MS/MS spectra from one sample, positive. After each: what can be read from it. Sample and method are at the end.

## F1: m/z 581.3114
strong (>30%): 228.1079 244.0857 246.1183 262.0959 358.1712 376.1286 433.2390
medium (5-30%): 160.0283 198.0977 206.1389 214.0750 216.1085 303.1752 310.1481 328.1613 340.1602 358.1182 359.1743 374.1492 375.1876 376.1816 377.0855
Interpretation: Formula: undetermined. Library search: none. tR 31 s.

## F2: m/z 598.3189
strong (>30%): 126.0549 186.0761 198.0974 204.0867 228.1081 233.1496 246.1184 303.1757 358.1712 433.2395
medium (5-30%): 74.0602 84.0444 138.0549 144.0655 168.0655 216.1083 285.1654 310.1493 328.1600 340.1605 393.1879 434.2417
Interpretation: Fragments with one fitting formula: 168.0655 C8H10NO3+, 144.0655 C6H10NO3+, 138.0549 C7H8NO2+, 126.0549 C6H8NO2+, 84.0444 C4H6NO+, 74.0602 C3H8NO+. Formula: undetermined. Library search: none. tR 32 s.

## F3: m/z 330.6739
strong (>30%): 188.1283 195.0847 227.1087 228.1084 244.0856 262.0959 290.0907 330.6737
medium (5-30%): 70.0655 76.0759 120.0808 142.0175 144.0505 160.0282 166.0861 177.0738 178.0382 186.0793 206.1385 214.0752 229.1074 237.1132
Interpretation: Fragments with one fitting formula: 120.0808 C8H10N+, 76.0759 C3H10NO+, 70.0655 C4H8N+. Formula: undetermined. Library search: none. tR 35 s.

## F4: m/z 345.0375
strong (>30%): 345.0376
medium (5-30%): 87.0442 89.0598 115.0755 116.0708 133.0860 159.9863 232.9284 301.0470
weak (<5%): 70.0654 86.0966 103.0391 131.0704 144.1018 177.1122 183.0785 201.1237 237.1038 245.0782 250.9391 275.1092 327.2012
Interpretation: Losses from the precursor: CO2 to 301.0470. Fragments with one fitting formula: 144.1018 C7H14NO2+, 131.0704 C6H11O3+, 116.0708 C5H10NO2+, 115.0755 C6H11O2+, 103.0391 C4H7O3+, 89.0598 C4H9O2+, 87.0442 C4H7O2+, 86.0966 C5H12N+, 70.0654 C4H8N+. Formula: undetermined. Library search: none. tR 111 s.

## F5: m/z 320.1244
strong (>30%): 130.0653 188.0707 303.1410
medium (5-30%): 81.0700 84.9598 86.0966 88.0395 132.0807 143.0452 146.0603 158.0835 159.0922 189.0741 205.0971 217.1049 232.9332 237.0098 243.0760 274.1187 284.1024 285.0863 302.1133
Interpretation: [M+H]+ of C15H17N3O5; a weak lead is aspartyltryptophan, NC(CC(=O)O)C(=O)NC(Cc1c[nH]c2ccccc12)C(=O)O or something close to it. Class: Carboxylic acids and derivatives. Confidence 0.69. tR 117 s.
Structure candidates for C15H17N3O5 [M+H]+, most likely first: aspartyltryptophan, NC(CC(=O)O)C(=O)NC(Cc1c[nH]c2ccccc12)C(=O)O (0.69); NC(CC(=O)NC(Cc1c[nH]c2ccccc12)C(=O)O)C(=O)O (0.03); something else (0.28)
Peaks: 302.1133 C15H16N3O4+ loss of H2O; 285.0863 C15H13N2O4+ loss of H2O + NH3; 284.1024 C15H14N3O3+ loss of 2 H2O; 274.1187 C14H16N3O3+ loss of CH2O2; 243.0760 C13H11N2O3+ loss of C2H7NO2; 205.0971 C11H13N2O2+ loss of C4H5NO3; 188.0707 C11H10NO2+ loss of C4H8N2O3; 159.0922 C10H11N2+ loss of C5H7NO5; 146.0603 C9H8NO+ loss of C6H10N2O4; 143.0452 C5H7N2O3+ loss of C10H11NO2; 132.0807 C9H10N+ loss of C6H8N2O5; 130.0653 C9H8N+ loss of C6H10N2O5; 88.0395 C3H6NO2+; 86.0966 C5H12N+; 81.0700 C6H9+

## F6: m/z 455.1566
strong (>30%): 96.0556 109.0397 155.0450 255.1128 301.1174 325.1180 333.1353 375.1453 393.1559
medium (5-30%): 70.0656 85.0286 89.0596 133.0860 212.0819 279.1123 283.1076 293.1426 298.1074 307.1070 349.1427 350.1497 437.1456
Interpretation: Losses from the precursor: H2O to 437.1456. Fragments with one fitting formula: 155.0450 C6H7N2O3+, 109.0397 C5H5N2O+, 96.0556 C4H6N3+, 89.0596 C4H9O2+, 85.0286 C4H5O2+, 70.0656 C4H8N+. Formula candidates: C22H23N4O7+, score 0.22. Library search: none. tR 161 s.

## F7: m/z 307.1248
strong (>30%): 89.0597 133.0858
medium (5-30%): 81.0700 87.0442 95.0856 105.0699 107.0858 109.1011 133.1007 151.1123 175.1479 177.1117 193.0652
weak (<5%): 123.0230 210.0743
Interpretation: Fragments with one fitting formula: 109.1011 C8H13+, 107.0858 C8H11+, 105.0699 C8H9+, 95.0856 C7H11+, 89.0597 C4H9O2+, 87.0442 C4H7O2+, 81.0700 C6H9+. Formula candidates: C10H19N4O7+, score 0.30. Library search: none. tR 170 s.

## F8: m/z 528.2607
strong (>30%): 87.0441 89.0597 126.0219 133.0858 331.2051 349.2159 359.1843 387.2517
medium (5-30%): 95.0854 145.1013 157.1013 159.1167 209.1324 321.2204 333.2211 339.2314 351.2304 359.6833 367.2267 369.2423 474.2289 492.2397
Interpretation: Losses from the precursor: 2 H2O to 492.2397, 3 H2O to 474.2289. Fragments with one fitting formula: 159.1167 C12H15+, 157.1013 C12H13+, 145.1013 C11H13+, 95.0854 C7H11+, 89.0597 C4H9O2+, 87.0441 C4H7O2+. Formula candidates: C26H42NO8S+, score 0.33. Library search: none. tR 191 s.

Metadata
Sample origin: Homo sapiens
Instrument: Q Exactive
Study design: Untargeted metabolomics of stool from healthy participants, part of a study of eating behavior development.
Material: stool
Clinical group: healthy
Extract: ethanol-water (9:1)
Method: C18 RP-UHPLC, Q Exactive, positive mode
Project: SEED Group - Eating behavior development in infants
